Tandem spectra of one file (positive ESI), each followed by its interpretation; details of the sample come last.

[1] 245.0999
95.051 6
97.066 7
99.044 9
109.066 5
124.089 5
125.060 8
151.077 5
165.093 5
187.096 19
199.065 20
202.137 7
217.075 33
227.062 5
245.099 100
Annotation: Composition C9H18NaO6+; not identified further. This ion alone may not settle the call. Eluted at 1.2 min.

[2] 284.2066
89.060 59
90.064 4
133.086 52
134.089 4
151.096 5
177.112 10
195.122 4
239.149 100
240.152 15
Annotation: [M+NH4]+ of C12H26O6; best candidate, uncertain: 3,6,9,12,15-Pentaoxaheptadecan-1-ol, CCOCCOCCOCCOCCOCCO. Likely class: Organooxygen compounds. (p = 0.55). Eluted at 1.1 min.
Assigned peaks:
- 89.060 C4H9O2+
- 133.086 C6H13O3+
- 151.096 C6H15O4+
- 195.122 C8H19O5+ (loss of C4H11NO)
- 239.149 C10H23O6+ (loss of C2H7N)
Possible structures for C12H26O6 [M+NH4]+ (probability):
- 55% 3,6,9,12,15-Pentaoxaheptadecan-1-ol, CCOCCOCCOCCOCCOCCO
- 45% something else

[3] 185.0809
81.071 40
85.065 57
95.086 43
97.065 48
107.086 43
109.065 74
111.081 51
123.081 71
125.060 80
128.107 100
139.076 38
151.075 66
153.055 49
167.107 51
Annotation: Ion C9H13O4+, likely [M+H]+ of C9H12O4; structure open. (p = 0.76). Eluted at 1.2 min.
Assigned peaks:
- 81.071 C6H9+
- 85.065 C5H9O+
- 95.086 C7H11+ (loss of C2H2O4)
- 97.065 C6H9O+ (loss of C3H4O3)
- 107.086 C8H11+ (loss of CH2O4)
- 109.065 C7H9O+ (loss of C2H4O3)
- 111.081 C7H11O+ (loss of C2H2O3)
- 125.060 C7H9O2+ (loss of C2H4O2)
- 139.076 C8H11O2+ (loss of CH2O2)
- 153.055 C8H9O3+ (loss of CH4O)

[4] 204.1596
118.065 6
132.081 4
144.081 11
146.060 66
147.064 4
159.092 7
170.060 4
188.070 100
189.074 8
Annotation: Ion formula probably C10H22NO3+. A better scan would help confirm this. Some main peaks are unassigned, so the spectrum may be mixed. Eluted at 1.2 min.

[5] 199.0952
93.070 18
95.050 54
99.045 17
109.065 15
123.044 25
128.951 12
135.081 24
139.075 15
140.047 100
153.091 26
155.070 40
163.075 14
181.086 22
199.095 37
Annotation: Losses from the precursor: H2O to 181.086, 2 H2O to 163.075, CH2O2 to 153.091, C2H4O2 to 139.075. Low-mass fragments fit 155.070 C8H11O3+, 123.044 C7H7O2+, 109.065 C7H9O+, 99.045 C5H7O2+, 95.050 C6H7O+, 93.070 C7H9+. Eluted at 1.1 min.

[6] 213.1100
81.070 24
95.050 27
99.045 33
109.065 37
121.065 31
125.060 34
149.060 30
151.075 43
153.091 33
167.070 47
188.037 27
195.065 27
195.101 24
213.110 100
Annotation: Ion formula probably C9H18NaO4+. This spectrum alone may not be enough to confirm it. Eluted at 1.1 min.

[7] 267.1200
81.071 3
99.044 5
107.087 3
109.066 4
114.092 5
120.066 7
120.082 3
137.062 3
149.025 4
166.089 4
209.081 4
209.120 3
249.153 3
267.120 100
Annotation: Low-mass fragments fit 120.066 C4H10NO3+, 99.044 C5H7O2+. Eluted at 1.1 min.

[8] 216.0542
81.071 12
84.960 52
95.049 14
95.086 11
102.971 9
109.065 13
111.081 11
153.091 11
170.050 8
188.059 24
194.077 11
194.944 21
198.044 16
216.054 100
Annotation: Losses from the precursor: H2O to 198.044, CO to 188.059. Low-mass fragments fit 111.081 C7H11O+, 109.065 C7H9O+, 95.049 C6H7O+, 81.071 C6H9+. Eluted at 1.1 min.

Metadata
Listed for the study as a whole: Homo sapiens, environmental samples
Acquired on: Orbitrap (Q-Exactive)
Preparation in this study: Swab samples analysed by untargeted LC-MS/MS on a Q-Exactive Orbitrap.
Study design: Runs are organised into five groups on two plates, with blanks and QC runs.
Material: swab
